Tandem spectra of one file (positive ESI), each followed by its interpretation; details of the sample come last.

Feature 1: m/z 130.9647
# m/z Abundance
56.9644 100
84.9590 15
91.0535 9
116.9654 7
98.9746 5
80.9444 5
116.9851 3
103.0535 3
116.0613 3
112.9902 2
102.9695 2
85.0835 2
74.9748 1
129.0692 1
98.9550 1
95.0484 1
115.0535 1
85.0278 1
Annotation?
Losses from the precursor: CH2O2 to 84.9590, C2H2O3 to 56.9644. Observed at 79 s.

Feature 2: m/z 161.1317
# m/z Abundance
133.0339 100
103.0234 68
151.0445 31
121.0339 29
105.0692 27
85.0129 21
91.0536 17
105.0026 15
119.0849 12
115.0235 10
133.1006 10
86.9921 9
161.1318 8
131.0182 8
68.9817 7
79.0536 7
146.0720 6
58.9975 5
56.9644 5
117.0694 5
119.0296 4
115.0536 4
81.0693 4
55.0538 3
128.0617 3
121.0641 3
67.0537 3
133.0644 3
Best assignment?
Losses from the precursor: C3H6 to 119.0849, C4H8 to 105.0692. Ion formula C12H17+; adduct and structure open. A better scan would help confirm this. Much of the strong signal is not assigned to this ion. Observed at 71 s.

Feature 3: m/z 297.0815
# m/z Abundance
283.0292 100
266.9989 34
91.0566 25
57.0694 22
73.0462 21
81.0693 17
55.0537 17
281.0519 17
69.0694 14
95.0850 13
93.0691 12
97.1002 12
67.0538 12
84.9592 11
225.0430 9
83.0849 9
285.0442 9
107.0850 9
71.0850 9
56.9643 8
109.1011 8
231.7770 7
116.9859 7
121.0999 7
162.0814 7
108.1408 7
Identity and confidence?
Likely siloxane background ion. A better scan would help confirm this. Observed at 74 s.

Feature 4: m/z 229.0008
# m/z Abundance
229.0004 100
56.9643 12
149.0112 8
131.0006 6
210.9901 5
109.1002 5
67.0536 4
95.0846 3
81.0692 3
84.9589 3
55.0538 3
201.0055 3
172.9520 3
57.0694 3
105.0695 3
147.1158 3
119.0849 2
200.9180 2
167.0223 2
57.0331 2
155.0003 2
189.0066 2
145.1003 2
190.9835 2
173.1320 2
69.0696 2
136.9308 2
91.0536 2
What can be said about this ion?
Losses from the precursor: H2O to 210.9901, CO to 201.0055, C2H2O3 to 155.0003. By mass alone: 57.0331 C3H5O+. Observed at 72 s.

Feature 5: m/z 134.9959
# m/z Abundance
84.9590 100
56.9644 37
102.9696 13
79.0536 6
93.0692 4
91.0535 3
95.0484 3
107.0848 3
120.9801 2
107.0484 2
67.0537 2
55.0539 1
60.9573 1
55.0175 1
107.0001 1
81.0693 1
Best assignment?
Reads as calcium adduct ion (CaC2H7O4+). Observed at 71 s.

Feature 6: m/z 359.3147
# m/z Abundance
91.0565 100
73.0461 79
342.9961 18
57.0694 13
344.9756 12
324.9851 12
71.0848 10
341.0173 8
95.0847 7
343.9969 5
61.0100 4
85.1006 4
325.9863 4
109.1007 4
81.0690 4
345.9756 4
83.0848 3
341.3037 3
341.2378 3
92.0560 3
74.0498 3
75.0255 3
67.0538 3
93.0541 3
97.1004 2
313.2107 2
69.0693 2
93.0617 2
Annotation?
Fragment formulas: 95.0847 C7H11+, 85.1006 C6H13+, 71.0848 C5H11+, 57.0694 C4H9+. Ion formula C21H43O4+; adduct and structure open. Much of the strong signal is not assigned to this ion. Observed at 79 s.

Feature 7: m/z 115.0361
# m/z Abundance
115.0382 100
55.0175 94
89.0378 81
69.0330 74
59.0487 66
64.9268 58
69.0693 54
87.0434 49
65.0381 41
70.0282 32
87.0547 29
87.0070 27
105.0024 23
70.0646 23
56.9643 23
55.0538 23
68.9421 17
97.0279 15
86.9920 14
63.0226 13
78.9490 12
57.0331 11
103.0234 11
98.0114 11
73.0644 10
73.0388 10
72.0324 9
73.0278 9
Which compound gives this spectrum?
By mass alone: 73.0388 C2H5N2O+, 73.0278 C3H5O2+, 70.0282 C3H4NO+, 59.0487 C3H7O+. Observed at 73 s.

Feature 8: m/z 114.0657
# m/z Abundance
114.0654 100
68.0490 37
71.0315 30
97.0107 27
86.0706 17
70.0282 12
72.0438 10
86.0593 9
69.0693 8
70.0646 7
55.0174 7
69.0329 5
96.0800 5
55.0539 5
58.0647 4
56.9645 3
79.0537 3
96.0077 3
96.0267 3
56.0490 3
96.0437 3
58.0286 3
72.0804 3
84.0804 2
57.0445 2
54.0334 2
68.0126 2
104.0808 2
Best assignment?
Losses from the precursor: CO to 86.0706. Main product ions: 86.0706 C3H8N3+, 72.0438 C3H6NO+, 70.0282 C3H4NO+, 55.0174 C3H3O+. Ion C4H8N3O+, likely [M+H]+ of C4H7N3O; structure open. Observed at 71 s.

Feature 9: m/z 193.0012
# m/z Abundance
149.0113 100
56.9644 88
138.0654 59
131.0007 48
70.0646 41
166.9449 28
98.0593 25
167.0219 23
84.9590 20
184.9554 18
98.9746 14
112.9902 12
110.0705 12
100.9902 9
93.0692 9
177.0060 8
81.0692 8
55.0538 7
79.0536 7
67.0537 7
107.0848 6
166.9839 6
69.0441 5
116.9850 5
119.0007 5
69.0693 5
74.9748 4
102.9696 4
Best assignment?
Reads as calcium adduct ion (CaC4H9O6+). A better scan would help confirm this. Observed at 70 s.

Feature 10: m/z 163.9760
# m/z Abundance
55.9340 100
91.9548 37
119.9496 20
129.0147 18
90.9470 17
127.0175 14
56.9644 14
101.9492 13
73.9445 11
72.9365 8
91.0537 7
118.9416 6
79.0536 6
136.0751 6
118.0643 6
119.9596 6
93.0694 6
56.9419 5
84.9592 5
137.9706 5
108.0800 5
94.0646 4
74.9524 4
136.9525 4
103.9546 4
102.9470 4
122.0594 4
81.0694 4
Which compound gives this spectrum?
Reads as iron adduct ion (FeC3H8O4+). Observed at 75 s.

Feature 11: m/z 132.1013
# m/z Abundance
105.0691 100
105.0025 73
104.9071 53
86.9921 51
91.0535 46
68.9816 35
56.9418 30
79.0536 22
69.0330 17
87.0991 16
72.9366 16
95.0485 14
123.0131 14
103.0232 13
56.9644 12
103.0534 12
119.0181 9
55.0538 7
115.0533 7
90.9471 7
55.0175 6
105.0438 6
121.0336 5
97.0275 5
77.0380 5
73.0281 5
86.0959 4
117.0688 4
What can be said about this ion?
Ion formula C6H14NO2+; adduct and structure open. A better scan would help confirm this. Much of the strong signal is not assigned to this ion. Observed at 73 s.

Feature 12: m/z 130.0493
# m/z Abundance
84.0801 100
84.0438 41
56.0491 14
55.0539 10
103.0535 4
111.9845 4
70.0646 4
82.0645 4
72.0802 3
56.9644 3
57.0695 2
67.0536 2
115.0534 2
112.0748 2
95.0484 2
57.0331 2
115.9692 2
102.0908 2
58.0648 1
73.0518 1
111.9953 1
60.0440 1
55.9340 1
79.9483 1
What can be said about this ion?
Losses from the precursor: CH2O2 to 84.0438, C2H2O3 to 56.0491. Ion C5H8NO3+, likely [M+H]+ of C5H7NO3; structure open. Much of the strong signal is not assigned to this ion. Observed at 72 s.

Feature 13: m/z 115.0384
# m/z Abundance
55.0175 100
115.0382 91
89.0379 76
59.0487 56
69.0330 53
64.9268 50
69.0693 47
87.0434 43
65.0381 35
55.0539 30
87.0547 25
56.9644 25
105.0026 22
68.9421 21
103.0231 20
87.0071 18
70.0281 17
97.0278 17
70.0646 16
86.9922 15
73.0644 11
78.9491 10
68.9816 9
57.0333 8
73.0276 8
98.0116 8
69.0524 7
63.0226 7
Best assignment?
Losses from the precursor: CO to 87.0434, C2H4 to 87.0071, CH2O2 to 69.0330, C2H4O2 to 55.0175. By mass alone: 87.0434 C4H7O2+, 69.0330 C4H5O+, 65.0381 C5H5+, 59.0487 C3H7O+, 55.0175 C3H3O+. Observed at 75 s.

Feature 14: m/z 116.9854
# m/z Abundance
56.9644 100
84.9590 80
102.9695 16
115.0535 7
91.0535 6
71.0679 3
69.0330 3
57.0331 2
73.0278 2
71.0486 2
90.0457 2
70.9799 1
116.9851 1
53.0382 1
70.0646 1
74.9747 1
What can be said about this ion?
Likely inorganic or metal-containing ion. Observed at 70 s.

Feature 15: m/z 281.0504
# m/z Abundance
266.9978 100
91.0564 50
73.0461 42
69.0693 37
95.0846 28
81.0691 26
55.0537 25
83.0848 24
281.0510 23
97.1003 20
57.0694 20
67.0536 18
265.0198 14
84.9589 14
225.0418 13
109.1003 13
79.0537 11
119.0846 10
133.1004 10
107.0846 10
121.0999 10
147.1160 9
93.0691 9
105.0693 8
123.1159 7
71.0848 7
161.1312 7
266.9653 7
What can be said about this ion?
Likely siloxane background ion. Observed at 79 s.

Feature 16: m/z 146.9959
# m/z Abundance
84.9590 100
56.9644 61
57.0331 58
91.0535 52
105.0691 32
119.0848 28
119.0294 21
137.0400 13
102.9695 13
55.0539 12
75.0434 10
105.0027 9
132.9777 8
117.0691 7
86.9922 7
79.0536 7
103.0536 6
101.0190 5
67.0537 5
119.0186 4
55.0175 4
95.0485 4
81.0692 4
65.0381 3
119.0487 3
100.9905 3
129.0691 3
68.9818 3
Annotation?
Likely metal adduct ion. Observed at 75 s.

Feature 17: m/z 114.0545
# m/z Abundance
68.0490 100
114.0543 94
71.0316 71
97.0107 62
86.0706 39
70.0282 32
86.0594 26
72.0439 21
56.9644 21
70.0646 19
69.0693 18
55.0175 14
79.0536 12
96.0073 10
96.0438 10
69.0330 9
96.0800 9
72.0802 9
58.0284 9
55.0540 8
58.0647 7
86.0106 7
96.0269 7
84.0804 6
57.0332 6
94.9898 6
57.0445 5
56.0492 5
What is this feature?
Losses from the precursor: CO to 86.0594, C2H2O to 72.0439, CO2 to 70.0646, CH2O2 to 68.0490. Ion C5H8NO2+, likely [M+H]+ of C5H7NO2; structure open. Observed at 68 s.

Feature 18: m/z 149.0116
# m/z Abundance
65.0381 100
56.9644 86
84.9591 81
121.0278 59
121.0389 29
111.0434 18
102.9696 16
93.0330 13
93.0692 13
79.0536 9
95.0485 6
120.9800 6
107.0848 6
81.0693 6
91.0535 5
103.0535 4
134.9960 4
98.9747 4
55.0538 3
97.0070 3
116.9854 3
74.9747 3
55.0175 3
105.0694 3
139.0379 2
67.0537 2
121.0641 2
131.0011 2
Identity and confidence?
Losses from the precursor: C2H6O to 102.9696. Observed at 78 s.

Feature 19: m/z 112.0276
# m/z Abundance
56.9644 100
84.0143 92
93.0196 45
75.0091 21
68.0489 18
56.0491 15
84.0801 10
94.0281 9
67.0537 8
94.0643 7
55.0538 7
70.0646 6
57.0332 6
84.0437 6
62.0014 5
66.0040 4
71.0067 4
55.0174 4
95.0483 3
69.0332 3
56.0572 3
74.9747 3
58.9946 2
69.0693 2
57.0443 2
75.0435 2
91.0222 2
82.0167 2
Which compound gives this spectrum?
No annotation. Observed at 69 s.

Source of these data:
Mass spectrometer: Orbitrap Fusion Lumos
Study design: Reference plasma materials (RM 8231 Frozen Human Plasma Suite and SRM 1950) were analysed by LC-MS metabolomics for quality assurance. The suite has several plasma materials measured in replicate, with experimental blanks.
Run type: blank
Method: C18 HSS T3, positive mode
Title: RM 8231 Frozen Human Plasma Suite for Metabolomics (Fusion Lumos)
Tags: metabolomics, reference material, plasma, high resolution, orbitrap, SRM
